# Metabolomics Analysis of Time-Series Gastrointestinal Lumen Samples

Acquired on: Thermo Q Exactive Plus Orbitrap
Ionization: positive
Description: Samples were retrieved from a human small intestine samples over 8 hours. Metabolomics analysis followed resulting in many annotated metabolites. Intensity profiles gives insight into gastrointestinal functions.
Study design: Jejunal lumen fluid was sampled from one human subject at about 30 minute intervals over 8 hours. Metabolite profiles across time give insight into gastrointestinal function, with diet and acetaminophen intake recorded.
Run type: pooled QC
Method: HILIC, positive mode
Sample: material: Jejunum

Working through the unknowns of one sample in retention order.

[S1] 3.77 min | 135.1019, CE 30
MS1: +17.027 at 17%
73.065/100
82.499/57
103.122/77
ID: Composition C6H15O3+; not identified further. This scan alone may not settle the call. Much of the strong signal is not assigned to this ion.

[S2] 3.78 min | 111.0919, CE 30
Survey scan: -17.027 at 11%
55.055/1 = C4H7+ loss of C2H4N2
55.451/2
55.725/2
61.372/2
70.065/18 = C4H8N+ loss of C2H3N
111.092/100 = precursor
ID: Composition C6H11N2+; not identified further. Confidence 1.00.

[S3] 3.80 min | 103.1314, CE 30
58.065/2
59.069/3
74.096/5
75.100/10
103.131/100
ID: Composition C6H16N+; not identified further. The selected precursor is its M+1 isotope peak.

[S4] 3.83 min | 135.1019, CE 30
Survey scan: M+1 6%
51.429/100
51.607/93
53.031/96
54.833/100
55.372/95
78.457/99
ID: Best ion formula, uncertain: C6H15O3+. This scan alone may not settle the call. Much of the strong signal is not assigned to this ion.

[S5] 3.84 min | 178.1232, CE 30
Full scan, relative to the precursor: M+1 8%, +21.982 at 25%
88.022/1
107.073/1 = C7H9N+•
119.049/1 = C8H7O+ loss of C3H9N
178.122/100 = precursor
ID: Likely formula C11H15NO ([M+H]+, ion C11H16NO+). Confidence 0.85.

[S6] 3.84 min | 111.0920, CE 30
70.065/18 = C4H8N+ loss of C2H3N
71.284/2
88.403/2
111.092/100 = precursor
ID: Composition C6H11N2+; not identified further. This scan alone may not settle the call. Confidence 0.98.

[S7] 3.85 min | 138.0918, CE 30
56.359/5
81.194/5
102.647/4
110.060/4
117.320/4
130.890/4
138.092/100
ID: Composition C8H12NO+; not identified further. This scan alone may not settle the call.

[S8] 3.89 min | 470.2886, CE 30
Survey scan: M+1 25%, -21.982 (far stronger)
197.165/1
395.257/1 = C24H36NaO3+ loss of C2H5NO2
413.268/1 = C24H38NaO4+ loss of C2H3NO
470.289/100 = precursor
ID: Best ion formula, uncertain: C26H41NNaO5+. This scan alone may not settle the call. Confidence 0.86.
Possible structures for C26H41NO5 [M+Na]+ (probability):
  CC(CCC(=O)NCC(=O)O)C1CCC2C3C(O)CC4CC(=O)CCC4(C)C3CCC12C (in silico) 8%
  7-oxo-glycolithocholate, CC(CCC(=O)NCC(=O)O)C1CCC2C3C(=O)CC4CC(O)CCC4(C)C3CCC12C 5%
  CC(CCC(=O)NCC(=O)O)C1CCC2C3CCC4CC(O)CCC4(C)C3CC(=O)C12C (in silico) 3%
  none of these 84%

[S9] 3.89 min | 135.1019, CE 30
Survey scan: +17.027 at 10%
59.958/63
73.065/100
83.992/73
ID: Likely formula C6H14O3 ([M+H]+, ion C6H15O3+).

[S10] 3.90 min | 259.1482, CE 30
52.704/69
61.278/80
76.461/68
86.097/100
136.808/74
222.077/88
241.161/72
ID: Composition C12H23N2O2S+; not identified further. This ion alone may not settle the call. Much of the strong signal is not assigned to this ion.

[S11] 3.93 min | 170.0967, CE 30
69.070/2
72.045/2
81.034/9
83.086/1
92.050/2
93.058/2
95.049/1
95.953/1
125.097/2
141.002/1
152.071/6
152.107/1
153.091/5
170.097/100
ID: Composition C12H12N+; not identified further.

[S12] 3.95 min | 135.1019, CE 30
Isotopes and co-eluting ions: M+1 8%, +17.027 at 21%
73.065/100 = C4H9O+ loss of C2H6O2
99.983/69
ID: Likely formula C6H14O3 ([M+H]+, ion C6H15O3+). Class: Organooxygen compounds. This scan alone may not settle the call. Confidence 0.72.
Possible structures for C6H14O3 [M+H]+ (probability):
  2-(2-Ethoxyethoxy)ethanol, CCOCCOCCO 28%
  none of these 72%

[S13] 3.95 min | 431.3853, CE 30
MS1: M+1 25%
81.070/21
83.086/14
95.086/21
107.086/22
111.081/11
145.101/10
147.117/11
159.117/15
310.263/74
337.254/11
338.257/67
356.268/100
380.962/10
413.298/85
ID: Fragments with one fitting formula: 159.117 C12H15+, 147.117 C11H15+, 107.086 C8H11+, 95.086 C7H11+, 83.086 C6H11+, 81.070 C6H9+.

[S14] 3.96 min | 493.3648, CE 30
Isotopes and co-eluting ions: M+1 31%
145.101/9 = C11H13+
149.133/4 = C11H17+
213.165/3
215.180/4
245.155/3
309.258/47
319.242/5
327.269/3
337.253/16
355.264/34
373.275/15 = C24H37O3+ loss of C4H12N2O2
412.285/6 = C26H38NO3+ loss of C2H11NO2
430.296/22 = C26H40NO4+ loss of C2H9NO
448.307/100 = C26H42NO5+ loss of C2H7N
ID: Likely formula C28H45NO5 ([M+NH4]+, ion C28H49N2O5+). Confidence 0.81.

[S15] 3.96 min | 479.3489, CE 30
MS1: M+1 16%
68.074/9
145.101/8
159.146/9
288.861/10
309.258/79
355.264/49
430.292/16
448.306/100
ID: Precursor loses CH5N to 448.306. Candidate ion formulas, none certain: C27H47N2O5+ (score 0.33, explains 41%).

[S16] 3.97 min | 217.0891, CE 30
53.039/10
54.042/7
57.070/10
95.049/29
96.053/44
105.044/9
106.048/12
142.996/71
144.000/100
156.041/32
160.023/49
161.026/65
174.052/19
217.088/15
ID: Probably not a sample metabolite as such: magnesium adduct ion, MgC4H16N3O4Na+. Confidence 0.55.

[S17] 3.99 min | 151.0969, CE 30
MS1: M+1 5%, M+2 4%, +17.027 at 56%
55.523/2
89.060/100 = C4H9O2+ (piece *CCOCCO)
107.070/2
151.096/5 = precursor
ID: Likely Triethylene glycol, OCCOCCOCCO (C6H14O4, [M+H]+). Class: Organooxygen compounds. Confidence 0.81.
Possible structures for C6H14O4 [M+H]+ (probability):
  Triethylene glycol, OCCOCCOCCO 81%
  none of these 19%

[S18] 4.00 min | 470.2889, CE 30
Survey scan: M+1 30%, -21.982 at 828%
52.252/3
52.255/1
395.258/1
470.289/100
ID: Best ion formula, uncertain: C26H41NNaO5+. This scan alone may not settle the call.

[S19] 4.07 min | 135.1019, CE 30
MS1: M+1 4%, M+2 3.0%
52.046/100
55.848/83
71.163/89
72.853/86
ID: Best ion formula, uncertain: C6H15O3+. This scan alone may not settle the call. Much of the strong signal is not assigned to this ion.

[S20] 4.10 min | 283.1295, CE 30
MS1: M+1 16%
75.015/15
85.029/33 = C4H5O2+ loss of C9H14N2O3
89.060/68 = C4H9O2+ loss of C9H10N2O3
112.125/13
114.055/16 = C5H8NO2+ loss of C8H11NO3
142.050/100 = C6H8NO3+ loss of C7H11NO2
199.065/22
213.859/14
238.072/66 = C11H12NO5+ loss of C2H7N
242.150/13
ID: Best ion formula, uncertain: C13H19N2O5+. Confidence 0.81.

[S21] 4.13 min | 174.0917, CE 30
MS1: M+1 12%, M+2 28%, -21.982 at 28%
85.037/1
146.097/1 = C10H12N+ loss of CO
174.092/100 = precursor
ID: Best ion formula, uncertain: C11H12NO+. This scan alone may not settle the call. Confidence 0.88.
Possible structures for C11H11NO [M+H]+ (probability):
  7-ethenyl-1-methyl-3H-indol-2-one, C=Cc1cccc2c1N(C)C(=O)C2 10%
  C=C1C2C=CC=CC3C1NC(=O)C23 3%
  1,7-dimethyl-1H-indole-3-carbaldehyde, Cc1cccc2c(C=O)cn(C)c12 3%
  none of these 84%

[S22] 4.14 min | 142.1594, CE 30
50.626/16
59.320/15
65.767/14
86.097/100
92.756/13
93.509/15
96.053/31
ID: Composition C9H20N+; not identified further. Much of the strong signal is not assigned to this ion.

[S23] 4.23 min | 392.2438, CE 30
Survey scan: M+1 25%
85.029/45 = C4H5O2+
149.024/53 = C8H5O3+
150.028/12
293.154/15 = C20H21O2+ loss of C2H13NO3
311.165/58 = C20H23O3+ loss of C2H11NO2
347.186/100 = C20H27O5+ loss of C2H7N
ID: Likely formula C22H30O5 ([M+NH4]+, ion C22H34NO5+). Confidence 0.72.

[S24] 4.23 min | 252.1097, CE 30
67.892/2
81.944/1
99.044/2
101.048/1
117.055/8 = C5H9O3+ loss of C5H5N5
136.062/100 = C5H6N5+ loss of C5H8O3
177.055/11
252.112/6 = precursor
ID: Tentatively Deoxyadenosine, Nc1ncnc2c1ncn2C1CC(O)C(CO)O1 (C10H13N5O3, [M+H]+). Confidence 0.56.
Possible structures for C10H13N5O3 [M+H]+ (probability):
  Deoxyadenosine, Nc1ncnc2c1ncn2C1CC(O)C(CO)O1 56%
  5'-deoxyadenosine, CC1OC(n2cnc3c(N)ncnc32)C(O)C1O 5%
  none of these 39%

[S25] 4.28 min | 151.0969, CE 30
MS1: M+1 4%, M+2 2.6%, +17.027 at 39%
52.405/1
52.577/1
59.272/2
89.060/100 = C4H9O2+ (piece *CCOCCO)
107.070/4
151.097/3 = precursor
ID: Likely Triethylene glycol, OCCOCCOCCO (C6H14O4, [M+H]+). Class: Organooxygen compounds. Confidence 0.81.
Possible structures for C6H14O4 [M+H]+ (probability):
  Triethylene glycol, OCCOCCOCCO 81%
  none of these 19%

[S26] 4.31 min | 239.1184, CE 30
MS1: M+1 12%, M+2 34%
89.060/33
105.034/1
115.899/1
126.910/1
133.086/14
144.081/100 = C10H10N+ loss of C5H5NO
202.829/1
239.119/10 = precursor
ID: Best ion formula, uncertain: C15H15N2O+. Confidence 0.62.
Possible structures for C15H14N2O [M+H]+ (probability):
  O=c1ccccn1CCc1c[nH]c2ccccc12 (in silico) 11%
  1-[2-(1H-indol-3-yl)ethyl]pyrrole-2-carbaldehyde, O=Cc1cccn1CCc1c[nH]c2ccccc12 5%
  none of these 84%

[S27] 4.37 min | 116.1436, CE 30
70.065/10
74.097/93 = C4H12N+ loss of C3H6
116.144/100 = precursor
ID: Likely formula C7H17N ([M+H]+, ion C7H18N+). Class: Organonitrogen compounds. This scan alone may not settle the call. Confidence 0.83.
Possible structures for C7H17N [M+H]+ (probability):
  CCCN(CC)CC 23%
  N-methyl-N-propan-2-ylpropan-1-amine, CCCN(C)C(C)C 5%
  N-methyl-N-propan-2-ylpropan-2-amine, CC(C)N(C)C(C)C 4%
  none of these 68%

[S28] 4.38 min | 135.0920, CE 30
73.064/2
107.061/18 = C6H7N2+ loss of C2H4
125.071/2
135.092/100 = precursor
ID: Likely formula C8H10N2 ([M+H]+, ion C8H11N2+). Confidence 0.87. The spectrum may be mixed.
Possible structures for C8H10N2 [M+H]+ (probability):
  5,6,7,8-tetrahydroquinoxaline, c1cnc2c(n1)CCCC2 33%
  6,7-Dihydro-5-methyl-5H-cyclopenta[b]pyrazine, CC1CCc2nccnc21 17%
  none of these 50%

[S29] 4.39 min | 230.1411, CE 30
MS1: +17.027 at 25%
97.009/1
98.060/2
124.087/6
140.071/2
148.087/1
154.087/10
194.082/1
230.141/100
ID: Composition C12H16N5+; not identified further. This scan alone may not settle the call.
